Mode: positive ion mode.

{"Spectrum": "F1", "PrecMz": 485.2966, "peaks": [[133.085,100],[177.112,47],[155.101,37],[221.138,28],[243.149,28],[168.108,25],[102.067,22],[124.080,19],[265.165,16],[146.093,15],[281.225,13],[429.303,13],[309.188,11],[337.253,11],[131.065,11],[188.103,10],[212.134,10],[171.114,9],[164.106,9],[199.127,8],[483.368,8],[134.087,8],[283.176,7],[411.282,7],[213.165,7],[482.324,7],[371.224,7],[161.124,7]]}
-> Tentative composition C22H45O11+. This ion alone may not settle the call. Elutes at 4.8 min.
Assigned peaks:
m/z 133.085 C6H13O3+
m/z 177.112 C8H17O4+
m/z 221.138 C10H21O5+
m/z 265.165 C12H25O6+

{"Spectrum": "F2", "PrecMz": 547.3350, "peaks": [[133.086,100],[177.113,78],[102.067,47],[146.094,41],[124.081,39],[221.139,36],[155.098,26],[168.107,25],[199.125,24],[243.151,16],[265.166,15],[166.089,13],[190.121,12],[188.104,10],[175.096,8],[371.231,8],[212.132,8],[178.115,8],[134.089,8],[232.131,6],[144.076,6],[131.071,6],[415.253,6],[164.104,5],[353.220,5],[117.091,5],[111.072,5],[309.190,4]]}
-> Likely dodecaethylene glycol, OCCOCCOCCOCCOCCOCCOCCOCCOCCOCCOCCOCCO (C24H50O13, [M+H]+). This scan alone may not settle the call. Elutes at 4.8 min.
Ranked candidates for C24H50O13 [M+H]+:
dodecaethylene glycol, OCCOCCOCCOCCOCCOCCOCCOCCOCCOCCOCCOCCO 0.74
OCCOCCOCCOCCOCCOCCCCOCCOCCOCCOCCOCCOO 0.07
something else 0.19
Assigned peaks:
m/z 117.091 C6H13O2+
m/z 133.086 C6H13O3+
m/z 175.096 C8H15O4+
m/z 177.113 C8H17O4+
m/z 221.139 C10H21O5+
m/z 309.190 C14H29O7+
m/z 415.253 C18H39O10+

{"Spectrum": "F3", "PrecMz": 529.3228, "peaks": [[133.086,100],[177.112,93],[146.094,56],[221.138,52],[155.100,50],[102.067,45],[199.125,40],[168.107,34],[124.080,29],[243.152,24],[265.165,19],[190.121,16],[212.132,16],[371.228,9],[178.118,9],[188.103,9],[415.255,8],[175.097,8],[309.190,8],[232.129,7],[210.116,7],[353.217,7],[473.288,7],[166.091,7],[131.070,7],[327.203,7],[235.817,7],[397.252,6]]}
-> Tentative composition C24H49O12+. This ion alone may not settle the call. Elutes at 4.8 min.
Assigned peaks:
m/z 131.070 C6H11O3+
m/z 133.086 C6H13O3+
m/z 175.097 C8H15O4+
m/z 177.112 C8H17O4+
m/z 221.138 C10H21O5+
m/z 309.190 C14H29O7+
m/z 353.217 C16H33O8+
m/z 371.228 C16H35O9+
m/z 415.255 C18H39O10+

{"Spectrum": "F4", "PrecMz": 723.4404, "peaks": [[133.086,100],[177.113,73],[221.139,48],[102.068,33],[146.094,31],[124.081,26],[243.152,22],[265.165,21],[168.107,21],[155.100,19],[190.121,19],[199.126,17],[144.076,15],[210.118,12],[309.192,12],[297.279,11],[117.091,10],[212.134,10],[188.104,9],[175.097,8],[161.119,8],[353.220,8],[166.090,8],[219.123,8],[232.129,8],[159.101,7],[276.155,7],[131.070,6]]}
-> Tentative composition C32H67O17+. This scan alone may not settle the call. Elutes at 4.9 min.

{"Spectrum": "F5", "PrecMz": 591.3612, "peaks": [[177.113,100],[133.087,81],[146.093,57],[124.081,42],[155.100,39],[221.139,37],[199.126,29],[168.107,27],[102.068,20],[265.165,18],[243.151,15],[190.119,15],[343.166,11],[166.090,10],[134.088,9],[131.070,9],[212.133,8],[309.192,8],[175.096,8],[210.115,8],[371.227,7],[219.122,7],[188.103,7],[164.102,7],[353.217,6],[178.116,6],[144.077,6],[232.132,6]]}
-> Tentative composition C26H55O14+. This scan alone may not settle the call. Elutes at 4.9 min.

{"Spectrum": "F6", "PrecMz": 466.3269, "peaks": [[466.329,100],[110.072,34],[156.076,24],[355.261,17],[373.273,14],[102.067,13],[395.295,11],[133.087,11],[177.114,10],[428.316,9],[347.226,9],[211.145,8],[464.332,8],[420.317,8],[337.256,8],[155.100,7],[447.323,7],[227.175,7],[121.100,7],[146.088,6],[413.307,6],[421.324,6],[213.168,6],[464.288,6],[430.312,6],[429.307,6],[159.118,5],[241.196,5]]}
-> Tentative composition C25H44N3O5+. Elutes at 4.9 min.
Assigned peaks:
m/z 102.067 C3H8N3O+
m/z 110.072 C5H8N3+
m/z 156.076 C6H10N3O2+
m/z 227.175 C12H23N2O2+
m/z 241.196 C18H25+
m/z 373.273 C24H37O3+
m/z 466.329 precursor

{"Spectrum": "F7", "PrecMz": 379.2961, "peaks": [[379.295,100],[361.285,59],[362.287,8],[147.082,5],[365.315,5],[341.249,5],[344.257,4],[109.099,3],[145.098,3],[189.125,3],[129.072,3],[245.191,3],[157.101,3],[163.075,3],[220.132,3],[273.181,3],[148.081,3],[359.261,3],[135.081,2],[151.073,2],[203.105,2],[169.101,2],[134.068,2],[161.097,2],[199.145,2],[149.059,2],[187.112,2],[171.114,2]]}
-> Tentative composition C22H39N2O3+. This scan alone may not settle the call. Elutes at 4.9 min.
Assigned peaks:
m/z 157.101 C12H13+
m/z 163.075 C10H11O2+
m/z 220.132 C13H18NO2+
m/z 245.191 C17H25O+
m/z 344.257 C22H34NO2+
m/z 361.285 C22H37N2O2+
m/z 379.295 precursor

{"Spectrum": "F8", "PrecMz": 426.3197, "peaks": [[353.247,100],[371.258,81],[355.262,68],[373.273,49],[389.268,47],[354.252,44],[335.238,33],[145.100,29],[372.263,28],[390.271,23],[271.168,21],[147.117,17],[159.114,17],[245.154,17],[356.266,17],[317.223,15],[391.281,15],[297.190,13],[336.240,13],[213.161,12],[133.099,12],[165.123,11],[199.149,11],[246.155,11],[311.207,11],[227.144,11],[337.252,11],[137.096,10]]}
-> The ion is C24H44NO5+. This scan alone may not settle the call. Some main peaks are unassigned, so the spectrum may be mixed. Elutes at 4.9 min.

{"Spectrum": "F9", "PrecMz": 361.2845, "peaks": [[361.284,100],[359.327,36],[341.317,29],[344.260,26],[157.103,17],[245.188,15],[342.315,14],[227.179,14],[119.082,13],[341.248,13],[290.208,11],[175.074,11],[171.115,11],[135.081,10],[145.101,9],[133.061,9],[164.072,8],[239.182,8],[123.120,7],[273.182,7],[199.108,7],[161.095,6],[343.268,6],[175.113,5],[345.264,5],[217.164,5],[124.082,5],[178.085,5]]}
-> Tentative composition C22H37N2O2+. Elutes at 4.9 min.

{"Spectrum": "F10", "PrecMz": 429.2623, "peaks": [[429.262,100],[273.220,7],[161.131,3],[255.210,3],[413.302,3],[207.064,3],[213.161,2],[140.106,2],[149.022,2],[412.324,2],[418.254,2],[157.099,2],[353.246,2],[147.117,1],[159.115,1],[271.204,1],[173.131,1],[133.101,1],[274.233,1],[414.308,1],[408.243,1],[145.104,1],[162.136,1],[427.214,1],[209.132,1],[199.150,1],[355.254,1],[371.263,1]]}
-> The ion is C24H38NaO5+. This scan alone may not settle the call. Elutes at 4.9 min.
Assigned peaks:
m/z 133.101 C10H13+
m/z 147.117 C11H15+
m/z 149.022 C8H5O3+
m/z 161.131 C12H17+
m/z 207.064 C11H11O4+
m/z 209.132 C16H17+
m/z 255.210 C19H27+
m/z 271.204 C19H27O+
m/z 273.220 C19H29O+
m/z 353.246 C24H33O2+
m/z 429.262 precursor

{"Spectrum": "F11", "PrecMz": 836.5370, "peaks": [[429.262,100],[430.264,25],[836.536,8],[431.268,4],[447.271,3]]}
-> The ion is C48H76NaO10+. The selected precursor is its M+1 isotope peak. Elutes at 5.0 min.

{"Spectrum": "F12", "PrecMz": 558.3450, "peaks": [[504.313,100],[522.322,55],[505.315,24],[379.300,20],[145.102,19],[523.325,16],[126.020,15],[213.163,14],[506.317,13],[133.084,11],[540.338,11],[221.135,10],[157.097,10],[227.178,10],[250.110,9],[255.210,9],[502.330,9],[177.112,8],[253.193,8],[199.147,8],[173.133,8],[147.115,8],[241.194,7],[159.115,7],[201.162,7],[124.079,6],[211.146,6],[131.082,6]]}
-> Tentatively CC(CCCC(C)C1CCC2C3C(O)CC4CC(O)CCC4(C)C3CC(O)C12C)C(=O)NCCS(=O)(=O)O or a related isomer (C29H51NO7S, [M+H]+). Class: Steroids and steroid derivatives. Elutes at 5.0 min.
Ranked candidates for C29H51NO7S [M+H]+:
CC(CCCC(C)C1CCC2C3C(O)CC4CC(O)CCC4(C)C3CC(O)C12C)C(=O)NCCS(=O)(=O)O 0.41
CC(CCCC(C)C1CCC2C3C(O)CC4CC(O)CC(O)C4(C)C3CCC12C)C(=O)NCCS(=O)(=O)O 0.06
something else 0.53
Assigned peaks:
m/z 147.115 C11H15+
m/z 159.115 C12H15+
m/z 173.133 C13H17+
m/z 199.147 C15H19+
m/z 213.163 C16H21+
m/z 221.135 C14H21S+
m/z 227.178 C17H23+
m/z 241.194 C18H25+
m/z 250.110 C10H20NO4S+
m/z 255.210 C19H27+
m/z 504.313 C29H46NO4S+
m/z 522.322 C29H48NO5S+

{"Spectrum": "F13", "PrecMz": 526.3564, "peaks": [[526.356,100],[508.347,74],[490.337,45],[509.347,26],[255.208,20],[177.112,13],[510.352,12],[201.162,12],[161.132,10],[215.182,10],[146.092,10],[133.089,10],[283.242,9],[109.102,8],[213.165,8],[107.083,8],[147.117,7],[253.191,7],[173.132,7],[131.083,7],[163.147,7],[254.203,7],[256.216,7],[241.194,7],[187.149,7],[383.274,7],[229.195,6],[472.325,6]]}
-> The ion is C29H52NO5S+. This scan alone may not settle the call. Elutes at 5.0 min.
Assigned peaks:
m/z 109.102 C8H13+
m/z 133.089 C9H11N+•
m/z 147.117 C11H15+
m/z 161.132 C12H17+
m/z 163.147 C12H19+
m/z 173.132 C13H17+
m/z 201.162 C15H21+
m/z 215.182 C13H27S+
m/z 229.195 C17H25+
m/z 241.194 C18H25+
m/z 283.242 C21H31+
m/z 383.274 C26H39S+
m/z 472.325 C29H46NO2S+
m/z 508.347 C29H50NO4S+
m/z 526.356 precursor

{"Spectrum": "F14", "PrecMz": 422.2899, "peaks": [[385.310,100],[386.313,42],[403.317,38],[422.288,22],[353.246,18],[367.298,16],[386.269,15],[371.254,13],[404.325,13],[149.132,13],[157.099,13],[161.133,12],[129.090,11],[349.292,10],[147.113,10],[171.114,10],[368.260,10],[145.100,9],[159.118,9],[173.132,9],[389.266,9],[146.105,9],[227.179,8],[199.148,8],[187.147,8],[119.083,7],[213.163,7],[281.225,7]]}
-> The ion is C24H40NO5+. This scan alone may not settle the call. Some main peaks are unassigned, so the spectrum may be mixed. Elutes at 5.1 min.

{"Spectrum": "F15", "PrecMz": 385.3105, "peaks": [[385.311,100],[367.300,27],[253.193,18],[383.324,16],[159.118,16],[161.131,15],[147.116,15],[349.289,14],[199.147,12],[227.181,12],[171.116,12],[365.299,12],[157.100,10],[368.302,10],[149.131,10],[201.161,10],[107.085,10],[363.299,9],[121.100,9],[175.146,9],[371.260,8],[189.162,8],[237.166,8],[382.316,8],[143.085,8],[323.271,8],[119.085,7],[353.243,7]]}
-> The ion is C26H41O2+. Elutes at 5.1 min.

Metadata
Species: Homo sapiens
Mass spectrometer: maXis
Study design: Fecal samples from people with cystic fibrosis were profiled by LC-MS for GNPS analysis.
Clinical group: cystic fibrosis
Material: feces
Study: CF Fecal study
